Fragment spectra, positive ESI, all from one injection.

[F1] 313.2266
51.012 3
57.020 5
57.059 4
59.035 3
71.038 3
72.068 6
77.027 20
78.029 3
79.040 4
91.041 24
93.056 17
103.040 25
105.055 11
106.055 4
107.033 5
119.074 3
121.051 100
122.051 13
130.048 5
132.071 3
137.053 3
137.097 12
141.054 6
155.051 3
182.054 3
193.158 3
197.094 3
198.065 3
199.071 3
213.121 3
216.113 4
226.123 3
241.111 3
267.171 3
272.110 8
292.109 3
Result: Small ions: 107.033 C3H7O4+. Ranked ion formulas (unconfirmed): C20H29N2O+ (53% of fragment height). Retention 135 s.

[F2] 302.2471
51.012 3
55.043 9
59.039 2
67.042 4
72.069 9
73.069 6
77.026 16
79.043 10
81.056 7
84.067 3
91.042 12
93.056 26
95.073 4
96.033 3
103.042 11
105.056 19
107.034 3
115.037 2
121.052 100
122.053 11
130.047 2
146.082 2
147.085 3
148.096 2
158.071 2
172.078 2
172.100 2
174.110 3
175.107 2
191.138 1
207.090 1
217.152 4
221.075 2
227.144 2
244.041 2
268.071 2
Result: Ranked ion formulas (unconfirmed): C20H32NO+ (60% of fragment height). Retention 135 s.

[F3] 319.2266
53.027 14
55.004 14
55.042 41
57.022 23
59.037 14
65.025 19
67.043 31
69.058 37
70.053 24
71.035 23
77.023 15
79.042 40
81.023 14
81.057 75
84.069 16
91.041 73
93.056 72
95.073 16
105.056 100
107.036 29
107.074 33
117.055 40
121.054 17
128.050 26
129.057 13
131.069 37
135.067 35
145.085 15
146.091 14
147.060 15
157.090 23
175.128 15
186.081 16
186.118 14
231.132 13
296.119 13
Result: Small ions: 117.055 C5H9O3+, 77.023 C2H5O3+. Retention 141 s.

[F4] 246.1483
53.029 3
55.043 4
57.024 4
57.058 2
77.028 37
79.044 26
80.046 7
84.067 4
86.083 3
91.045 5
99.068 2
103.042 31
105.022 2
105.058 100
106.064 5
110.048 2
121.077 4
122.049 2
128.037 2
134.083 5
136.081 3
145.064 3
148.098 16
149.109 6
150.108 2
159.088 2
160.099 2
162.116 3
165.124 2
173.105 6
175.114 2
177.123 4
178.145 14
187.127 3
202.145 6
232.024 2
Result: C15H20NO2+; most likely C15H19NO2 as [M+H]+. No structure assigned. This scan alone may not settle the call. Estimated probability 0.91. Retention 144 s.

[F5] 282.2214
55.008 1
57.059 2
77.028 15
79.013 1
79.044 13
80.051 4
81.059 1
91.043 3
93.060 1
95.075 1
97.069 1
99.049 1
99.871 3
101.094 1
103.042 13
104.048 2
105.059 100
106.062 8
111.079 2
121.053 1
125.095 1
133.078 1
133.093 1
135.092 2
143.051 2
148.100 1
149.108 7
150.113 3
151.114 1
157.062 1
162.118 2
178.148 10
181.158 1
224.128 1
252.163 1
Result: Ion formula C20H28N+; adduct and structure open. This scan alone may not settle the call. Estimated probability 0.96. Retention 152 s.

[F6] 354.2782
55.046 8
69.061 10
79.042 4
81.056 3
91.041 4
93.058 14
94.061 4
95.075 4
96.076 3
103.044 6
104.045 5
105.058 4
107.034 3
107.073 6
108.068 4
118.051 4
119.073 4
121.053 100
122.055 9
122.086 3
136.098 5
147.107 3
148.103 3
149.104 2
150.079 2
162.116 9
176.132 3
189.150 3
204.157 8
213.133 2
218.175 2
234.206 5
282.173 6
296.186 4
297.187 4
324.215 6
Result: Ranked ion formulas (unconfirmed): C24H36NO+ (39% of fragment height). Retention 152 s.

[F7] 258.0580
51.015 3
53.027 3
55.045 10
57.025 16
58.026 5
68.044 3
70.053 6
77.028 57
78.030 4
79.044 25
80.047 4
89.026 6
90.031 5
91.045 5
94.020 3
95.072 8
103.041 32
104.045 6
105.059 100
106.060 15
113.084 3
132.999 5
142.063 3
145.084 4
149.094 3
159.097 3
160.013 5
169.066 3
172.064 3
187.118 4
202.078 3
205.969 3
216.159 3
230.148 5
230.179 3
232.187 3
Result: Ranked ion formulas (unconfirmed): C8H11F3NO5+ (51% of fragment height). Retention 156 s.

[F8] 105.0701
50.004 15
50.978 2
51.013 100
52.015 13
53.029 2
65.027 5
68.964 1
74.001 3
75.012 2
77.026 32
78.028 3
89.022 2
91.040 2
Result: Tentative composition C8H9+. Much of the strong signal is not assigned to this ion. Retention 157 s.

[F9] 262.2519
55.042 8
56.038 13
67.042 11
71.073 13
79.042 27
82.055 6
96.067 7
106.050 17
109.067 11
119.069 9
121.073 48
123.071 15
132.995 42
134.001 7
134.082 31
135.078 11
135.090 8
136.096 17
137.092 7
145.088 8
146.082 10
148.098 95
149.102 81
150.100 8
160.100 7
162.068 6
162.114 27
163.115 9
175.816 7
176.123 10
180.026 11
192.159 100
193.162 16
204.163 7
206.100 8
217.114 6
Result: Unassigned. Retention 158 s.

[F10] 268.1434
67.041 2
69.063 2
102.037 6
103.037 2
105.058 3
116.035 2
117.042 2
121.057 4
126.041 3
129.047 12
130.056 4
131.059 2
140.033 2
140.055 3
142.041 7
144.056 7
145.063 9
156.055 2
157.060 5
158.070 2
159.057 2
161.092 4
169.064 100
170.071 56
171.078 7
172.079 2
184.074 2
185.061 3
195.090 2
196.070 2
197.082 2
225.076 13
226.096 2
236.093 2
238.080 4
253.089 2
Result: Ranked ion formulas (unconfirmed): C16H18N3O+ (57% of fragment height). If right, neutral C16H17N3O, [M+H]+. If C16H18N3O+: peaks explained: 170.071 C10H8N3+, 169.064 C12H9O+, 144.056 C8H6N3+. Retention 167 s.

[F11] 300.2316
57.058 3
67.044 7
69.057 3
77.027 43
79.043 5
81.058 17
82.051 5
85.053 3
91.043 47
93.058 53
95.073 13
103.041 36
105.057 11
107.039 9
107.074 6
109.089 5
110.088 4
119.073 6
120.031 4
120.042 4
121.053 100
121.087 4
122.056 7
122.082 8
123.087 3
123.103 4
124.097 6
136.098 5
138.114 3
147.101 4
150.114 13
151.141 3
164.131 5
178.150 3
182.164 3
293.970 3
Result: Ranked ion formulas (unconfirmed): C20H30NO+ (61% of fragment height). If right, neutral C20H29NO, [M+H]+. Retention 182 s.

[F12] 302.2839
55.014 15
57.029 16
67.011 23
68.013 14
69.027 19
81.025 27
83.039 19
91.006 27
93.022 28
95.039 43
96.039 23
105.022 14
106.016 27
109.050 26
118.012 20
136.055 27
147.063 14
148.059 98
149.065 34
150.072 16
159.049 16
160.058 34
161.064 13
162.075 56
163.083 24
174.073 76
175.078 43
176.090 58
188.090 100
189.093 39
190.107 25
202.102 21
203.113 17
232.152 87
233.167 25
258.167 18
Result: Small ions: 68.013 C3H2NO+. Retention 195 s.

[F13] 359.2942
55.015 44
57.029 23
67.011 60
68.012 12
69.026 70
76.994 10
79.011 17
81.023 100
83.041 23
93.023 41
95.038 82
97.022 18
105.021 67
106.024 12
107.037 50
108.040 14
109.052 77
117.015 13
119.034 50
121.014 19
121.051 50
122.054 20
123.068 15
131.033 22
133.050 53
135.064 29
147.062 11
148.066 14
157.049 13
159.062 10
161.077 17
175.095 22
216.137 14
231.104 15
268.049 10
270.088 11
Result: Ion formula C24H39O2+; adduct and structure open. This ion alone may not settle the call. Much of the strong signal is not assigned to this ion. Retention 197 s.

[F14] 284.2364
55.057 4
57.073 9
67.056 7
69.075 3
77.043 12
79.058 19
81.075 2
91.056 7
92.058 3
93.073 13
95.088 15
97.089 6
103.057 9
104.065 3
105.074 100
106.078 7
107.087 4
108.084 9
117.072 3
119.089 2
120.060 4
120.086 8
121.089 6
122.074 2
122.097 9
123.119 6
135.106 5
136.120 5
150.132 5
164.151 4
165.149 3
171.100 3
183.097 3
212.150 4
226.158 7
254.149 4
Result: Tentative composition C20H30N+. This scan alone may not settle the call. Much of the strong signal is not assigned to this ion. Retention 210 s.

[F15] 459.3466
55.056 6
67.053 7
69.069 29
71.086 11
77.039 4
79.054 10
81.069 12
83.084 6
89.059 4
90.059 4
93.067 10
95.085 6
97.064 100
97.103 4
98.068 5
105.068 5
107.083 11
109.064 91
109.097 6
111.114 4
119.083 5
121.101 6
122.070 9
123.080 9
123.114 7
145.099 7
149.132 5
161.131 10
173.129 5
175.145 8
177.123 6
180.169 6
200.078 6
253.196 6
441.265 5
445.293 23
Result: C29H47O4+; most likely C29H46O4 as [M+H]+. No structure assigned. Likely class: Steroids and steroid derivatives. Estimated probability 0.76. Retention 211 s.
Fragment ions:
67.053 C5H7+
69.069 C5H9+
71.086 C5H11+
77.039 C6H5+
79.054 C6H7+
81.069 C6H9+
83.084 C6H11+
95.085 C7H11+
97.064 C6H9O+
109.064 C7H9O+
121.101 C9H13+
123.080 C8H11O+
149.132 C11H17+
253.196 C19H25+

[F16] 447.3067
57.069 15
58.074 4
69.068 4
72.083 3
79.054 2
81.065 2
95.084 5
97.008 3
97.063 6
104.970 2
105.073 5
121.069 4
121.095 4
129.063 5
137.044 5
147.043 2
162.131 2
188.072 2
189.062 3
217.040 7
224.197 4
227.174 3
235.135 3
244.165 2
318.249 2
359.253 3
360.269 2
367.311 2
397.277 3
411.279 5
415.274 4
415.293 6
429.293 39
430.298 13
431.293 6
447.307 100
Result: Small ions: 79.054 C6H7+, 57.069 C4H9+. Retention 215 s.

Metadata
Study organism: Marine sponges, algae and tunicates
Study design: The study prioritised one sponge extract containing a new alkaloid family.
Material: marine sponge n-BuOH extract
Extract: n-BuOH partition of EtOH extract
Method: UPLC-QTOF MS/MS, Agilent 6545
Title: Marine Specimens Lab
